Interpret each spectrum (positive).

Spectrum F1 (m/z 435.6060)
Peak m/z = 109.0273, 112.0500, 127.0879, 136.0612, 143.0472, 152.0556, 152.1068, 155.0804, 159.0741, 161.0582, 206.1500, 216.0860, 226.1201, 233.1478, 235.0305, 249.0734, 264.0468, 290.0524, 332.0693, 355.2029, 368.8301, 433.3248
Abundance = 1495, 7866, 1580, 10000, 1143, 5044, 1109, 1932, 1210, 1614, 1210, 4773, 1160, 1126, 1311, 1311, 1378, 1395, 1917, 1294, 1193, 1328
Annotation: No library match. Formula: undetermined. Fragments with one fitting formula: 152.1068 C9H14NO+. Elutes at 3.1 min.

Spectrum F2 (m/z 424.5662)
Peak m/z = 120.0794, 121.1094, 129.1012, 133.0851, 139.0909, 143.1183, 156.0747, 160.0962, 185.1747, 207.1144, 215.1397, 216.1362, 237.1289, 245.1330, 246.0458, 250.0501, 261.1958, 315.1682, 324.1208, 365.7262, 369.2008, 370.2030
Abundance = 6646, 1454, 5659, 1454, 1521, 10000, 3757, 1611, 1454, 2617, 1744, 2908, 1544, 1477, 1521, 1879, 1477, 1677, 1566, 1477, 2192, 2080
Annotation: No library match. Formula: undetermined. Fragments with one fitting formula: 143.1183 C7H15N2O+. Elutes at 3.8 min.

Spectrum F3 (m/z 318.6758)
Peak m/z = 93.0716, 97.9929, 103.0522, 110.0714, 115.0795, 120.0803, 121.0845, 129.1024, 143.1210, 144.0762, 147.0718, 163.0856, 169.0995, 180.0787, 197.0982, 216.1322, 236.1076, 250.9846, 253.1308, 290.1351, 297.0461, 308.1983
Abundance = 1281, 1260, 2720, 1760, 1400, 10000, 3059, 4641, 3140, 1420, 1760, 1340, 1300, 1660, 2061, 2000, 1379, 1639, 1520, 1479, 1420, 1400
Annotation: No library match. Formula: undetermined. Elutes at 3.8 min.

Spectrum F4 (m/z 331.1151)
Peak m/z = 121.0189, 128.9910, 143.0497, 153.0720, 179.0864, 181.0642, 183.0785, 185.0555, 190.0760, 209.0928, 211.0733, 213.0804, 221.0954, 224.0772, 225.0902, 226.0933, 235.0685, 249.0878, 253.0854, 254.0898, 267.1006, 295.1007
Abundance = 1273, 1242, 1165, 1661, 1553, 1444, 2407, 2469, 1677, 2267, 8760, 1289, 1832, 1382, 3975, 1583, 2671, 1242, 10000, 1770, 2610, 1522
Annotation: Tentative composition C18H19O6+. (p = 0.84). Elutes at 4.3 min.
Structure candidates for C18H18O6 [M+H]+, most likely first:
1beta-hydroxy-2alpha-hydro-asterogynin A, COC1C(=O)CC2(O)C(=O)c3c(ccc4c3CCC4=O)C2(C)C1O: 10%
Deoxyfrenolicin, CCCC1OC(CC(=O)O)CC2=C1C(=O)c1c(O)cccc1C2=O: 7%
other: 83%
Annotated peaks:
m/z 267.1006 C17H15O3+
m/z 253.0854 C16H13O3+
m/z 225.0902 C15H13O2+
m/z 221.0954 C16H13O+
m/z 211.0733 C14H11O2+
m/z 190.0760 C15H10+•
m/z 183.0785 C13H11O+
m/z 181.0642 C13H9O+
m/z 143.0497 C10H7O+

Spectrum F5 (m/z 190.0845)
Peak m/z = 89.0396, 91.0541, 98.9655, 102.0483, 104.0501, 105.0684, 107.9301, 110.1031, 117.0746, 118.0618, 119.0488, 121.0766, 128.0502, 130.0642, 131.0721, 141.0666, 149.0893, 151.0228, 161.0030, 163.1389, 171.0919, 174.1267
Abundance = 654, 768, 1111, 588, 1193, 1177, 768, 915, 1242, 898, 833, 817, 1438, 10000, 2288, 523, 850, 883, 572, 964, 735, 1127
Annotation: C11H12NO2+; most likely C11H11NO2 as [M+H]+. No structure assigned. (p = 0.87). Elutes at 4.4 min.
Annotated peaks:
m/z 131.0721 C9H9N+•
m/z 130.0642 C9H8N+
m/z 119.0488 C8H7O+
m/z 105.0684 C8H9+
m/z 104.0501 C7H6N+
m/z 91.0541 C7H7+

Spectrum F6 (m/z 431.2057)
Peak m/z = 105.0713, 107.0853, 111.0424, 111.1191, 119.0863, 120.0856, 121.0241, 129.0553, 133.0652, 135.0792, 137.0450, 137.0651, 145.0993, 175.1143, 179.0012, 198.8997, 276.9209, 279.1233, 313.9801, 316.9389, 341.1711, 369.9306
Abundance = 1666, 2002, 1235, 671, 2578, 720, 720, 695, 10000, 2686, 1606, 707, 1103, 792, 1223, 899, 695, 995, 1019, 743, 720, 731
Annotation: C24H31O7+; most likely C24H30O7 as [M+H]+. No structure assigned. A better scan would help confirm this. (p = 0.72). Elutes at 5.7 min.
Annotated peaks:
m/z 341.1711 C21H25O4+
m/z 279.1233 C15H19O5+
m/z 137.0450 C4H9O5+
m/z 135.0792 C9H11O+
m/z 133.0652 C9H9O+
m/z 107.0853 C8H11+

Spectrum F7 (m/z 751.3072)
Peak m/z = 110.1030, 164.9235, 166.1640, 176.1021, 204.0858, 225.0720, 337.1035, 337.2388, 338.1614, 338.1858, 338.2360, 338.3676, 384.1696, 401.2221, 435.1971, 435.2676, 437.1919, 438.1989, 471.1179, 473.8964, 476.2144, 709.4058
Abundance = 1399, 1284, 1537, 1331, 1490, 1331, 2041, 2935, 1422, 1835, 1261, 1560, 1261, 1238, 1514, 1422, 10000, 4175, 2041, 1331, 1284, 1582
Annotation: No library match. Formula: undetermined. Elutes at 5.8 min.

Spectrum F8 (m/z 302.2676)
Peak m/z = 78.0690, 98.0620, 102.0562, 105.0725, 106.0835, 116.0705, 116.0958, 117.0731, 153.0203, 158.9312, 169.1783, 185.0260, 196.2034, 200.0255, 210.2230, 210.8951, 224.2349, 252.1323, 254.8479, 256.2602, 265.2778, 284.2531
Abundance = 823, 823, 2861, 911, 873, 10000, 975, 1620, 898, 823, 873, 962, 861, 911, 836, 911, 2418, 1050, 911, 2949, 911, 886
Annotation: Tentative composition C17H36NO3+. (p = 0.88). Elutes at 5.9 min.
Annotated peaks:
m/z 224.2349 C15H30N+
m/z 116.0705 C5H10NO2+

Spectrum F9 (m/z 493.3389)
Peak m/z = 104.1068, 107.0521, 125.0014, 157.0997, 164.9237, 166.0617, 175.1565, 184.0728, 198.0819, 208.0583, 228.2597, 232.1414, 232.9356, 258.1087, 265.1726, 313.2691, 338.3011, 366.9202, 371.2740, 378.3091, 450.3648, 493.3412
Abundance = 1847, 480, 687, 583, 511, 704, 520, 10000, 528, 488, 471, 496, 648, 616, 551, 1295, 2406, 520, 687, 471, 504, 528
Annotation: A weak lead: SM 19:1;O2, C24H49N2O6P, [M+H]+. (p = 0.58). Elutes at 6.4 min.
Annotated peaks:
m/z 493.3412 C24H50N2O6P+ precursor
m/z 378.3091 C20H45NO3P+
m/z 258.1087 C8H21NO6P+
m/z 184.0728 C5H15NO4P+
m/z 166.0617 C5H13NO3P+
m/z 157.0997 C12H13+
m/z 104.1068 C5H14NO+

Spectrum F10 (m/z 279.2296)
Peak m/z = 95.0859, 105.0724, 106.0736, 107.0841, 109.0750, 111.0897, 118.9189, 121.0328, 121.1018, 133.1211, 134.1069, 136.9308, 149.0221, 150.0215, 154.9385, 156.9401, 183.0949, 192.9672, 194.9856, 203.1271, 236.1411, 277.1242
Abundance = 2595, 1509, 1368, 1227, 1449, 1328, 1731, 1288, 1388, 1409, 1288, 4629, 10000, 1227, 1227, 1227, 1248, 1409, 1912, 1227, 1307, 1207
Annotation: Tentative composition C18H31O2+. Much of the strong signal is not assigned to this ion. Elutes at 6.5 min.

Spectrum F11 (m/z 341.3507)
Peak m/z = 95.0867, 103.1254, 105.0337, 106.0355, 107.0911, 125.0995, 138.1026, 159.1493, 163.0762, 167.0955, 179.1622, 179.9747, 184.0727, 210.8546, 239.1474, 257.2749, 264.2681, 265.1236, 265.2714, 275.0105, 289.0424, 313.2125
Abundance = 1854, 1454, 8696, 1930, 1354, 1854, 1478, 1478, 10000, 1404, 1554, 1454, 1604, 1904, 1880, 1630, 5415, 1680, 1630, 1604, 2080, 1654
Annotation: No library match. Formula: undetermined. Fragments with one fitting formula: 159.1493 C8H19N2O+. Elutes at 6.5 min.

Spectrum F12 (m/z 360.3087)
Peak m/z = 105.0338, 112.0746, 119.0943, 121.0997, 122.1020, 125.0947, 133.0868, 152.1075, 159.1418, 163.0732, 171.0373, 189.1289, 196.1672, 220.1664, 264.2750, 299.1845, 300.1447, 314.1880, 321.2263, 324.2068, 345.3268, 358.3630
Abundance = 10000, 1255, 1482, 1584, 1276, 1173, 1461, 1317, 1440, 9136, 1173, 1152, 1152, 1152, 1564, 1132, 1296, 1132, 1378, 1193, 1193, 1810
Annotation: Tentative composition C20H42NO4+. Another ion of the same compound would help confirm this. Much of the strong signal is not assigned to this ion. Elutes at 6.7 min.

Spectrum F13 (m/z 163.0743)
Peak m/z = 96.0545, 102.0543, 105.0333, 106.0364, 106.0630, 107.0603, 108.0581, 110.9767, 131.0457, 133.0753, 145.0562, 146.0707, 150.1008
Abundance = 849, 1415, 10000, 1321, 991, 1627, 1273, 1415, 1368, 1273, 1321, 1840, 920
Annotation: C10H11O2+; most likely C10H10O2 as [M+H]+. No structure assigned. Much of the strong signal is not assigned to this ion. Elutes at 6.8 min.

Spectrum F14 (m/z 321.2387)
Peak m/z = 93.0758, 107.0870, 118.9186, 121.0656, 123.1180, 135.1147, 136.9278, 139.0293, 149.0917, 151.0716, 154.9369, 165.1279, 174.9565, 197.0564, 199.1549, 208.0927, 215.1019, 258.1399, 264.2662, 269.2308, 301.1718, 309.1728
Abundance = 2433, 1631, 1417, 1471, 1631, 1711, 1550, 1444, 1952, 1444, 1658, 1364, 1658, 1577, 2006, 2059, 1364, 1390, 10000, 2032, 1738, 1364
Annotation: Tentative composition C18H34NaO3+. Another ion of the same compound would help confirm this. Much of the strong signal is not assigned to this ion. Elutes at 6.8 min.

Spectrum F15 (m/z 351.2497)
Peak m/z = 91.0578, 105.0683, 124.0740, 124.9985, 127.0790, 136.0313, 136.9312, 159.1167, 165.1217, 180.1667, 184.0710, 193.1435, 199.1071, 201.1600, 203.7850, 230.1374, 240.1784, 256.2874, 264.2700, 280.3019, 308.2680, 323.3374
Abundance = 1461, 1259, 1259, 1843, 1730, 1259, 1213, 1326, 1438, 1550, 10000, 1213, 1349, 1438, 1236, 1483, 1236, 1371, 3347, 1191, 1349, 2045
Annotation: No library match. Formula: undetermined. Fragments with one fitting formula: 165.1217 C6H17N2O3+. Elutes at 6.9 min.

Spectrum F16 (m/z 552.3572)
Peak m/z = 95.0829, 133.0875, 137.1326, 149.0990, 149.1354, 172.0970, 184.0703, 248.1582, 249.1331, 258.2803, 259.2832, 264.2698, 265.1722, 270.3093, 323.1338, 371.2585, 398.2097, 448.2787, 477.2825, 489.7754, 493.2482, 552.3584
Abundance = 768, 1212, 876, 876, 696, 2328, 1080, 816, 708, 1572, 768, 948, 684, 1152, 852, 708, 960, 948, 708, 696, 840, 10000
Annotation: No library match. Formula: undetermined. Fragments with one fitting formula: 137.1326 C10H17+. Elutes at 7.1 min.

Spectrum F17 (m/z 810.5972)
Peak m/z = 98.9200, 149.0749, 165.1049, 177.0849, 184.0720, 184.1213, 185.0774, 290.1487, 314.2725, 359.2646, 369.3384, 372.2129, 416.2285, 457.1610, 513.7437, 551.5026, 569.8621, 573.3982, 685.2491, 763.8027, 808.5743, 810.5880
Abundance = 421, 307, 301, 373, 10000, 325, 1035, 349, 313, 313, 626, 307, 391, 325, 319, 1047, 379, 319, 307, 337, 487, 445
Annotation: Probably PC 38:4, C46H84NO8P, as [M+H]+. (p = 0.80). Elutes at 7.4 min.
Annotated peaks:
m/z 810.5880 C46H85NO8P+ precursor
m/z 551.5026 C35H67O4+
m/z 184.0720 C5H15NO4P+

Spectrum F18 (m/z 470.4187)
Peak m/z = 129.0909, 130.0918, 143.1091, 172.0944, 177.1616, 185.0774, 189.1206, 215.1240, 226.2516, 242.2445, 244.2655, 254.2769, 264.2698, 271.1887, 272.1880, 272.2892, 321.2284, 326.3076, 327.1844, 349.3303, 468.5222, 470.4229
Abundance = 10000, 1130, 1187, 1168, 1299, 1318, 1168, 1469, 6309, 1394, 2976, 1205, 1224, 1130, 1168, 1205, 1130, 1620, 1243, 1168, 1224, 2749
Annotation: Tentative composition C28H56NO4+. Elutes at 7.5 min.

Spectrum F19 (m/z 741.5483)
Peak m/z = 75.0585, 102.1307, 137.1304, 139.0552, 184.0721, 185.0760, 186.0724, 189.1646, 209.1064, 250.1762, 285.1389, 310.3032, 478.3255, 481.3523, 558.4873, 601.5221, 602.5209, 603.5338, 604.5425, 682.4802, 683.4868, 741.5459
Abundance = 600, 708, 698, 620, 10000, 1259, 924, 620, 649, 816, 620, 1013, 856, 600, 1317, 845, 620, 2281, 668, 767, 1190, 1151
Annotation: Probably SM 36:4;O3, C41H77N2O7P, as [M+H]+. (p = 0.75). Elutes at 8.2 min.
Annotated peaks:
m/z 741.5459 C41H78N2O7P+ precursor
m/z 683.4868 C38H70NO7P+•
m/z 682.4802 C38H69NO7P+
m/z 604.5425 C35H75NO4P+
m/z 558.4873 C36H64NO3+
m/z 478.3255 C24H49NO6P+
m/z 209.1064 C14H13N2+
m/z 184.0721 C5H15NO4P+

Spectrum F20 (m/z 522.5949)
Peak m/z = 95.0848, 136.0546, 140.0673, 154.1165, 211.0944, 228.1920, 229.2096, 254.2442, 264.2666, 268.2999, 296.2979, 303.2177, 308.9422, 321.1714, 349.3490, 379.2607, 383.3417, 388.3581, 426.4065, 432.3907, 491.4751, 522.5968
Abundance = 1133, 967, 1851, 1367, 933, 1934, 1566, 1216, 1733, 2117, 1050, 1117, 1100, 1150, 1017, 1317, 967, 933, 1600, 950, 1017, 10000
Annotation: Tentative composition C36H76N+. Much of the strong signal is not assigned to this ion. Elutes at 8.4 min.

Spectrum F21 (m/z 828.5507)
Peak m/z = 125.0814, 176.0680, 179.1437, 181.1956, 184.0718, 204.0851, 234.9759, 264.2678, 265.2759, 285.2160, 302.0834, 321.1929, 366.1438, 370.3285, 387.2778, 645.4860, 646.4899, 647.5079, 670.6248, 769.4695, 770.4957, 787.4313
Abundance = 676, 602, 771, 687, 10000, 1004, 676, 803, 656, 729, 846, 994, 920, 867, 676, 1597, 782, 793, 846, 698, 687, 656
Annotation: Tentative composition C48H79NO8P+. Class: Glycerophospholipids. (p = 0.75). Elutes at 8.8 min.
Annotated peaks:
m/z 370.3285 C22H44NO3+
m/z 366.1438 C18H25NO5P+
m/z 264.2678 C18H34N+
m/z 204.0851 C8H14NO5+
m/z 184.0718 C5H15NO4P+
m/z 181.1956 C13H25+

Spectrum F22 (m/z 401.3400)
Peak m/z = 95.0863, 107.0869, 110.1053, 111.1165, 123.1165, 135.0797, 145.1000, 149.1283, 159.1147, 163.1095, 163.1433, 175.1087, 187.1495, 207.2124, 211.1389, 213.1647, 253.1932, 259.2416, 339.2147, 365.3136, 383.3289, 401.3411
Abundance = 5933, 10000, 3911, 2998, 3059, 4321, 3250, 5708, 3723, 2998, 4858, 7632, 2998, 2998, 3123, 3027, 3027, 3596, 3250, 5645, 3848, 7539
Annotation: Composition C27H45O2+; not identified further. Much of the strong signal is not assigned to this ion. Elutes at 8.9 min.

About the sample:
Sample origin: Homo sapiens
Acquired on: maXis
Study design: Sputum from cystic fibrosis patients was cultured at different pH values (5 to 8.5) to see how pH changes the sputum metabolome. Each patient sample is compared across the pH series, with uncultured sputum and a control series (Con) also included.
Material: cystic fibrosis sputum
Treatment: culture in medium at set pH
Clinical group: cystic fibrosis
Dose: pH 7.5
Title: WinCF pH Experiment Dec 2015
Keywords: Cystic Fibrosis
